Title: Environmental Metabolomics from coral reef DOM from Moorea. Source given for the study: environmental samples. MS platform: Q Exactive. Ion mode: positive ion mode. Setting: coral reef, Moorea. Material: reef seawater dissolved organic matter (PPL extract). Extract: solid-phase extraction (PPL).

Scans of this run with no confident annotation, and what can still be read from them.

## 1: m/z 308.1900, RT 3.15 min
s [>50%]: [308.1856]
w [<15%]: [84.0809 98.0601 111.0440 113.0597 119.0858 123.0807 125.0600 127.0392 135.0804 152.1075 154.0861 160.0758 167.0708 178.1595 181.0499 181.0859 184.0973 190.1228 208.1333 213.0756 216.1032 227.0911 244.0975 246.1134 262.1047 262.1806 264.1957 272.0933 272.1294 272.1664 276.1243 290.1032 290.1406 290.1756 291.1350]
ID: By mass alone: 119.0858 C9H11+, 98.0601 C5H8NO+, 84.0809 C5H10N+. Formula: undetermined. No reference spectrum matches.

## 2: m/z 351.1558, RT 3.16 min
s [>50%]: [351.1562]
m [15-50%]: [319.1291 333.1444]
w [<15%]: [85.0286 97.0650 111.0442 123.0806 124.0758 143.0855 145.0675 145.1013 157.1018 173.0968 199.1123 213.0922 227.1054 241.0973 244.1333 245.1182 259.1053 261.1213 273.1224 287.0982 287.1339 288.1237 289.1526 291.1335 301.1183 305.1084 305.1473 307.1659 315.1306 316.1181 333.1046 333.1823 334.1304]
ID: Best ion formula, uncertain: C17H23N2O6+.
Peak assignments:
85.0286 C4H5O2+
97.0650 C6H9O+
111.0442 C6H7O2+
123.0806 C8H11O+
124.0758 C7H10NO+
143.0855 C11H11+
145.1013 C11H13+
157.1018 C12H13+ (C5H10N2O6 lost)
173.0968 C12H13O+ (C5H10N2O5 lost)
199.1123 C14H15O+ (C3H8N2O5 lost)
213.0922 C14H13O2+ (C3H10N2O4 lost)
241.0973 C14H13N2O2+ (C3H10O4 lost)
244.1333 C15H18NO2+ (C2H5NO4 lost)
245.1182 C15H17O3+ (C2H6N2O3 lost)
259.1053 C11H17NO6+•
288.1237 C16H18NO4+ (CH5NO2 lost)
291.1335 C15H19N2O4+ (C2H4O2 lost)
301.1183 C16H17N2O4+ (CH6O2 lost)
307.1659 C16H23N2O4+ (CO2 lost)
316.1181 C17H18NO5+ (H2O + NH3 lost)
319.1291 C16H19N2O5+ (CH4O lost)
333.1444 C17H21N2O5+ (H2O lost)
351.1562 C17H23N2O6+ precursor

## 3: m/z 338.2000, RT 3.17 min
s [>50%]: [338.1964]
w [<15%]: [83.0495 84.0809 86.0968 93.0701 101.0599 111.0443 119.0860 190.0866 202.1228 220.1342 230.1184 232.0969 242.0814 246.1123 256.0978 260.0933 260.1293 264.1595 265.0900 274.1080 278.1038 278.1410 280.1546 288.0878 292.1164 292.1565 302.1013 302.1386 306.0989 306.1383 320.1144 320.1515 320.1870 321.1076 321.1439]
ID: By mass alone: 119.0860 C9H11+, 111.0443 C6H7O2+, 101.0599 C5H9O2+, 93.0701 C7H9+, 86.0968 C5H12N+, 84.0809 C5H10N+, 83.0495 C5H7O+. Formula: undetermined. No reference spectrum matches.

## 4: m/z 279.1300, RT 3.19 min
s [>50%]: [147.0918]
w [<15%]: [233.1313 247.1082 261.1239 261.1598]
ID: Formula candidates: C9H19N4O6+ 0.48. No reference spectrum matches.

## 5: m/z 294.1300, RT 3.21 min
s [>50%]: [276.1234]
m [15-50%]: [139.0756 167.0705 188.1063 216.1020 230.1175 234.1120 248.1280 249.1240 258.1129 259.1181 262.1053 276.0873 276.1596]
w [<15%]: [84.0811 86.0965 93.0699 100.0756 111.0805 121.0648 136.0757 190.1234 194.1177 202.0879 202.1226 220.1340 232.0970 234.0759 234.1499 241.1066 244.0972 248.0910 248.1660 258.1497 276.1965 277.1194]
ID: By mass alone: 167.0705 C9H11O3+, 139.0756 C8H11O2+, 136.0757 C8H10NO+, 121.0648 C8H9O+, 111.0805 C7H11O+, 100.0756 C5H10NO+, 93.0699 C7H9+, 86.0965 C5H12N+, 84.0811 C5H10N+. Formula: undetermined. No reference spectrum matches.

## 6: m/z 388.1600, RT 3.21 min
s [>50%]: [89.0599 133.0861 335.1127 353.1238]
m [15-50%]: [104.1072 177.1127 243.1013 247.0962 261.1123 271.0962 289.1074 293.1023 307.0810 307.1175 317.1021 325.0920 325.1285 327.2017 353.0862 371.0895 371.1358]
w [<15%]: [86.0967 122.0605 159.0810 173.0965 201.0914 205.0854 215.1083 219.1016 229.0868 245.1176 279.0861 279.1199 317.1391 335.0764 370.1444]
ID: Losses from the precursor: H2O + NH3 to 353.1238. Formula candidates: C17H26NO9+ 0.72. Assuming C17H26NO9+: main product ions: 353.1238 C17H21O8+, 335.1127 C17H19O7+, 325.1285 C16H21O7+, 325.0920 C15H17O8+, 317.1021 C17H17O6+, 307.1175 C16H19O6+, 307.0810 C15H15O7+, 293.1023 C15H17O6+, 289.1074 C16H17O5+, 279.0861 C14H15O6+, 271.0962 C16H15O4+, 261.1123 C15H17O4+, 247.0962 C14H15O4+, 245.1176 C15H17O3+, 243.1013 C15H15O3+, 229.0868 C14H13O3+, 219.1016 C13H15O3+, 205.0854 C12H13O3+, 201.0914 C13H13O2+, 177.1127 C8H17O4+, 173.0965 C12H13O+, 159.0810 C11H11O+, 133.0861 C6H13O3+, 89.0599 C4H9O2+. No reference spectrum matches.

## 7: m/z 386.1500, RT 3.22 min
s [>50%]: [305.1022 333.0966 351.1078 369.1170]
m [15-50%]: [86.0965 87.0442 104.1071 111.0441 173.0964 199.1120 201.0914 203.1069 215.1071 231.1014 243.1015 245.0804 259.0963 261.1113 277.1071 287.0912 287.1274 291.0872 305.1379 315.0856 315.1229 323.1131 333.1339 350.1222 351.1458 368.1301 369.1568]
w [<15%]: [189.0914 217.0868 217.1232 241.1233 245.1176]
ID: Likely calcium adduct ion: CaC16H28NO7+.

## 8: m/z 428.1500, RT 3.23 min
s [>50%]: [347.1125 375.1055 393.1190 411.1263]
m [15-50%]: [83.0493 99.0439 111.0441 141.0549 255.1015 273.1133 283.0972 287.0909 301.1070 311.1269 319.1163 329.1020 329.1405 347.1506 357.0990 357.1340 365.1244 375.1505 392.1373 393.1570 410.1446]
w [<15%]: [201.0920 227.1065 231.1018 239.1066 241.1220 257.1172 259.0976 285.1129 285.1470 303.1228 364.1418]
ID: By mass alone: 141.0549 C7H9O3+, 111.0441 C6H7O2+, 99.0439 C5H7O2+, 83.0493 C5H7O+. Formula: undetermined. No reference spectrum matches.

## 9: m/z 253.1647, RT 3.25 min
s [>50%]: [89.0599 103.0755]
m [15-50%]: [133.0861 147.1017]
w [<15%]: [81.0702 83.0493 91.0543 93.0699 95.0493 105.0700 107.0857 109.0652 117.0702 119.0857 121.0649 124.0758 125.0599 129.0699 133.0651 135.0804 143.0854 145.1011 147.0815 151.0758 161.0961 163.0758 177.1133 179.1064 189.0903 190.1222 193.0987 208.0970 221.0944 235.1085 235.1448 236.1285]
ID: Tentatively 2,5,8,11,14-Pentaoxahexadecan-16-ol, COCCOCCOCCOCCOCCO or a related isomer (C11H24O6, [M+H]+).
Ranked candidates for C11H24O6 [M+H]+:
2,5,8,11,14-Pentaoxahexadecan-16-ol, COCCOCCOCCOCCOCCO (0.41)
none of these (0.59)
Peak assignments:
83.0493 C5H7O+ (C6H18O5 lost)
89.0599 C4H9O2+ (C7H16O4 lost)
91.0543 C7H7+ (C4H18O6 lost)
93.0699 C7H9+ (C4H16O6 lost)
95.0493 C6H7O+ (C5H18O5 lost)
103.0755 C5H11O2+ (C6H14O4 lost)
105.0700 C8H9+ (C3H16O6 lost)
119.0857 C9H11+ (C2H14O6 lost)
121.0649 C8H9O+ (C3H16O5 lost)
133.0651 C9H9O+ (C2H16O5 lost)
133.0861 C6H13O3+ (C5H12O3 lost)
147.1017 C7H15O3+ (C4H10O3 lost)

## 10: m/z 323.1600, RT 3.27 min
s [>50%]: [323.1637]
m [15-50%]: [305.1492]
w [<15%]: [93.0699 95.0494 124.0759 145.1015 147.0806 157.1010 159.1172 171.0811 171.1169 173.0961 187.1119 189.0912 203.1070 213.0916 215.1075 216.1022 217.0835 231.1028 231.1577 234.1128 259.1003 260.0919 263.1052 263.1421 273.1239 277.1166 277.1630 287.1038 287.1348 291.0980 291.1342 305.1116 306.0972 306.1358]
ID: Losses from the precursor: H2O to 305.1492, CH4O to 291.1342. By mass alone: 171.1169 C13H15+, 159.1172 C12H15+, 157.1010 C12H13+, 145.1015 C11H13+, 124.0759 C7H10NO+, 95.0494 C6H7O+, 93.0699 C7H9+. Formula: undetermined. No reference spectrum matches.

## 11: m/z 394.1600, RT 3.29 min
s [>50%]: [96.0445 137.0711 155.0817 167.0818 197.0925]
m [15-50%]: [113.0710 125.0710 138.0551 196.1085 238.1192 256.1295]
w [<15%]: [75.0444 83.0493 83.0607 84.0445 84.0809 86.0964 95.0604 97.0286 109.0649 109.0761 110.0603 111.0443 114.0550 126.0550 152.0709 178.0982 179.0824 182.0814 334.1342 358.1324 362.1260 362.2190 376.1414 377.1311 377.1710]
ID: Best ion formula, uncertain: C18H24N3O7+.
Peak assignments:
75.0444 C3H7O2+
83.0607 C4H7N2+
84.0445 C4H6NO+
86.0964 C5H12N+
95.0604 C5H7N2+
96.0445 C5H6NO+
97.0286 C5H5O2+
109.0761 C6H9N2+
110.0603 C6H8NO+
113.0710 C5H9N2O+
114.0550 C5H8NO2+
125.0710 C6H9N2O+
126.0550 C6H8NO2+
137.0711 C7H9N2O+
138.0551 C7H8NO2+
152.0709 C8H10NO2+
155.0817 C7H11N2O2+
167.0818 C8H11N2O2+
178.0982 C9H12N3O+
179.0824 C9H11N2O2+
196.1085 C9H14N3O2+ (C9H10O5 lost)
197.0925 C9H13N2O3+ (C9H11NO4 lost)
238.1192 C11H16N3O3+ (C7H8O4 lost)
256.1295 C11H18N3O4+ (C7H6O3 lost)

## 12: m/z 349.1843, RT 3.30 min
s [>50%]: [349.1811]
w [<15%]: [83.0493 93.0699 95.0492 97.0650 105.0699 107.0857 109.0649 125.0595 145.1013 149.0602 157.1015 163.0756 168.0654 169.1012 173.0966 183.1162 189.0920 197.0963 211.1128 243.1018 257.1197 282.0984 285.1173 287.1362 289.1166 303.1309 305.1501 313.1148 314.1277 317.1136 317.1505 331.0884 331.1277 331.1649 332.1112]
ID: By mass alone: 169.1012 C13H13+, 168.0654 C8H10NO3+, 157.1015 C12H13+, 145.1013 C11H13+, 125.0595 C7H9O2+, 109.0649 C7H9O+, 107.0857 C8H11+, 105.0699 C8H9+, 97.0650 C6H9O+, 95.0492 C6H7O+, 93.0699 C7H9+, 83.0493 C5H7O+. Formula: undetermined. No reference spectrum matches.

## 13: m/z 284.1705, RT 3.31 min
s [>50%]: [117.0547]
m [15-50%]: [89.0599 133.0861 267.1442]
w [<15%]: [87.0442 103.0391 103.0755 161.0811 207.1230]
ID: Tentatively COC(=O)COCCOCCOCCOCCO (C11H22O7, [M+NH4]+).
Ranked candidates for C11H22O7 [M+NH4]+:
COC(=O)COCCOCCOCCOCCO (0.69)
none of these (0.31)
Peak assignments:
89.0599 C4H9O2+ (C7H17NO5 lost)
117.0547 C5H9O3+ (C6H17NO4 lost)
133.0861 C6H13O3+ (C5H13NO4 lost)
267.1442 C11H23O7+ (NH3 lost)

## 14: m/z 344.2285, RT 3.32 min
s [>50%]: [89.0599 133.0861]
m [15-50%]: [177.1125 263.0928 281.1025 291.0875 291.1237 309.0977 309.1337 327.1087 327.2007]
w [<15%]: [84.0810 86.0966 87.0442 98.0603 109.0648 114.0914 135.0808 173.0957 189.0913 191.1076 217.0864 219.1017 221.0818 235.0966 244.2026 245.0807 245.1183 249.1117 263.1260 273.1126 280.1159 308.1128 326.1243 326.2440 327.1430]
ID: [M+NH4]+ of C14H30O8; probably heptaethylene glycol, OCCOCCOCCOCCOCCOCCOCCO or a near isomer.
Ranked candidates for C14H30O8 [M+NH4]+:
heptaethylene glycol, OCCOCCOCCOCCOCCOCCOCCO (0.14)
none of these (0.86)
Peak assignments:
87.0442 C4H7O2+
89.0599 C4H9O2+
109.0648 C7H9O+
133.0861 C6H13O3+
135.0808 C9H11O+
173.0957 C12H13O+ (C2H21NO7 lost)
177.1125 C8H17O4+ (C6H17NO4 lost)
189.0913 C12H13O2+ (C2H21NO6 lost)
327.2007 C14H31O8+ (NH3 lost)

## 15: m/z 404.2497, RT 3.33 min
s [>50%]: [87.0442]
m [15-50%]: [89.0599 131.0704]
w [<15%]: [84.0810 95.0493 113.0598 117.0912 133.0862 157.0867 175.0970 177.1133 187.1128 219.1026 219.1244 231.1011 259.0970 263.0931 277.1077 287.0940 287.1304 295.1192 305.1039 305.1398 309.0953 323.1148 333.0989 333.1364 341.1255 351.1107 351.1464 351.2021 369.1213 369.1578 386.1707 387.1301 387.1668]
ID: Best ion formula, uncertain: C16H38NO10+. Another ion of the same compound would help confirm this.
Peak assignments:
87.0442 C4H7O2+
89.0599 C4H9O2+
95.0493 C6H7O+
113.0598 C6H9O2+
131.0704 C6H11O3+
133.0862 C6H13O3+
175.0970 C8H15O4+
351.2021 C16H31O8+ (2 H2O + NH3 lost)
